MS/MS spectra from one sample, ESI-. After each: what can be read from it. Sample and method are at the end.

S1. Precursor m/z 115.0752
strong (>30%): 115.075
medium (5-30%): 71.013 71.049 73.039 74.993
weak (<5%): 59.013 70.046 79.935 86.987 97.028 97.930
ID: Precursor loses C4H8 to 59.013. Low-mass fragments fit 73.039 C2H5N2O-, 71.013 C3H3O2-, 59.013 C2H3O2-. No confident formula. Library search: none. Observed at 534 s. CE 35.

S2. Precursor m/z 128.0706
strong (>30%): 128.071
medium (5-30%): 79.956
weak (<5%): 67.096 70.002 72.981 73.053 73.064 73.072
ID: Best ion formula, uncertain: C6H10NO2-. Another ion of the same compound would help confirm this. Observed at 534 s. CE 35.

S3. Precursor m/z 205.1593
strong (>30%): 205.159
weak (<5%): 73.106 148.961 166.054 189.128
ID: Best ion formula, uncertain: C14H21O-. This scan alone may not settle the call. Observed at 536 s. CE 35.

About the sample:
Acquired on: Q Exactive
Material: standard mix of compounds in water
Method: HILIC negative mode DDA
Run type: standard
Sample: chromatography: HILIC; SeQuant ZIC- pHILIC (150 x 2.1mm,5um); sample source: Standards
Project: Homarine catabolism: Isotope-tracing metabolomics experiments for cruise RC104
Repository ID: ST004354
